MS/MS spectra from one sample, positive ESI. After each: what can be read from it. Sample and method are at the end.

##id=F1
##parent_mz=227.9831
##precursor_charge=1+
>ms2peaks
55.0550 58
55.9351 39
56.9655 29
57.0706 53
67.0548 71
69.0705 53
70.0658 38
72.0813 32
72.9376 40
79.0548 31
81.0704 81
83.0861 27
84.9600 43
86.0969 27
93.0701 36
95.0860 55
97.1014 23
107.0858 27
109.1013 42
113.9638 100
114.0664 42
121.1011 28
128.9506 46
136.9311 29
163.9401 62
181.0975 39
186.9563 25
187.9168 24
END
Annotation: Likely iron adduct ion: FeC6H8N2O4+. This scan alone may not settle the call. RT 6.7 min.

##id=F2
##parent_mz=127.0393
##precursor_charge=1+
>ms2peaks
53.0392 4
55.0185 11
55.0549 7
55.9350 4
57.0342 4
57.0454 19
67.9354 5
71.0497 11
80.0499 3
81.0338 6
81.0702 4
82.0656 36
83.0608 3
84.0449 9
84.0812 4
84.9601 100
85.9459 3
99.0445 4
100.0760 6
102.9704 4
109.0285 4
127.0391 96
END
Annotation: Composition C6H7O3+; not identified further. Another ion of the same compound would help confirm this. Some main peaks are unassigned, so the spectrum may be mixed. RT 6.7 min.

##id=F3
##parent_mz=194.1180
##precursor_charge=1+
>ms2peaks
58.0658 24 (C3H8N+ loss of C8H8O2)
67.0549 16 (C5H7+ loss of C6H9NO2)
70.0657 11 (C4H8N+ loss of C7H8O2)
79.0548 15 (C6H7+ loss of C5H9NO2)
81.0340 14 (C5H5O+ loss of C6H11NO)
81.0703 20 (C6H9+ loss of C5H7NO2)
91.0546 13 (C7H7+ loss of C4H9NO2)
93.0702 15 (C7H9+ loss of C4H7NO2)
95.0860 12 (C7H11+ loss of C4H5NO2)
105.0703 9 (C8H9+ loss of C3H7NO2)
107.0494 19 (C7H7O+ loss of C4H9NO)
107.0858 8 (C8H11+ loss of C3H5NO2)
107.9601 40
109.0650 11 (C7H9O+ loss of C4H7NO)
109.9589 26
125.9641 9
131.9509 10
135.0440 90 (C8H7O2+ loss of C3H9N)
136.0475 8
136.9311 16
141.9702 10
151.9497 12
154.9416 21
170.9139 16
170.9726 11
172.9529 14
188.9245 13
194.1173 100 (precursor)
END
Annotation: C11H16NO2+; most likely C11H15NO2 as [M+H]+. No structure assigned. RT 6.7 min.
Possible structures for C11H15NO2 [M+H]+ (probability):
- CNC(C)Cc1cccc(C(=O)O)c1 (in silico) (0.05)
- 1,3-Benzodioxolylbutanamine, CCC(N)Cc1ccc2c(c1)OCO2 (0.05)
- 4-(furan-3-yl)-3,5,5-trimethylpyrrolidin-2-one, CC1C(=O)NC(C)(C)C1c1ccoc1 (0.03)
- none of these (0.87)

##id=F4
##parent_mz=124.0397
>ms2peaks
53.0392 1
78.0343 7 (C5H4N+ loss of CH2O2)
79.0546 1
80.0500 30 (C5H6N+ loss of CO2)
81.0532 2
81.0702 2
84.9601 40
95.0494 5
96.0447 12 (C5H6NO+ loss of CO)
102.9706 2
106.0288 2
124.0394 100 (precursor)
END
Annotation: Composition C6H6NO2+; not identified further. RT 6.7 min.

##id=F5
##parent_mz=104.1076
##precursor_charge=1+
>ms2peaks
53.0393 3 (C4H5+ loss of CH9NO)
56.0502 7 (C3H6N+ loss of C2H8O)
56.9655 41
57.0342 5 (C3H5O+ loss of C2H9N)
58.0658 80 (C3H8N+ loss of C2H6O)
60.0451 45 (C2H6NO+ loss of C3H8)
60.0814 24 (C3H10N+ loss of C2H4O)
60.9583 7
61.0113 3
62.0606 3
69.0341 6
70.0131 10
74.0242 3
79.0184 17
79.0547 8
84.0448 3
84.9600 5
85.0288 19
86.0605 14
86.0968 6 (C5H12N+ loss of H2O)
87.0445 19
88.0236 3
88.0396 4
95.0497 3
102.0554 6
102.0917 9
102.1281 3
104.1073 100 (precursor)
END
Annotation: Ion formula probably C5H14NO+. RT 6.7 min.

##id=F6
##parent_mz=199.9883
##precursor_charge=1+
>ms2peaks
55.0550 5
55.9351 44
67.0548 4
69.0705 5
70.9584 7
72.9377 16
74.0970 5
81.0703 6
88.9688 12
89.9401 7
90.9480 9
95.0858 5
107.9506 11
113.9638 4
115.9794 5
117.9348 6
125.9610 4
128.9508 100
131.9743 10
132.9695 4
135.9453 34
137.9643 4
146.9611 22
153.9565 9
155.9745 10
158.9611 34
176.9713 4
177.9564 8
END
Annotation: Likely inorganic or metal-containing ion. RT 6.7 min.

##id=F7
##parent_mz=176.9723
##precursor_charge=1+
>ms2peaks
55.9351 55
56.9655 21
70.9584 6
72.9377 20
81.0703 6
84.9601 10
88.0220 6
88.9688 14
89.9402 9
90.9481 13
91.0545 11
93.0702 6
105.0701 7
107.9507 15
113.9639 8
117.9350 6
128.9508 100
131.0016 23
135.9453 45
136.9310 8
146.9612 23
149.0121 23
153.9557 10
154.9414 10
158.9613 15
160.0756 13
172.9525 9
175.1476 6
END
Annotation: Likely inorganic or metal-containing ion. RT 6.7 min.

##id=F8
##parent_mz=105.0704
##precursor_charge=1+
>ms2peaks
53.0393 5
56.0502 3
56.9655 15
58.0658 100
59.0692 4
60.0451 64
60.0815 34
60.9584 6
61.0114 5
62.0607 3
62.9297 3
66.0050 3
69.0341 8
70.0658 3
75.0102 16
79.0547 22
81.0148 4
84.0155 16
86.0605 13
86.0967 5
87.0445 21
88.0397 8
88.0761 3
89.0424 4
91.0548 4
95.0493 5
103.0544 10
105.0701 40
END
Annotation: Ion formula probably C8H9+. May be an in-source fragment. Some main peaks are unassigned, so the spectrum may be mixed. RT 6.7 min.

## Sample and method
Instrument: Q Exactive Plus
Run details: run type: pooled QC; method: C8 reverse phase, positive mode ddMS2, Q Exactive Plus
Project: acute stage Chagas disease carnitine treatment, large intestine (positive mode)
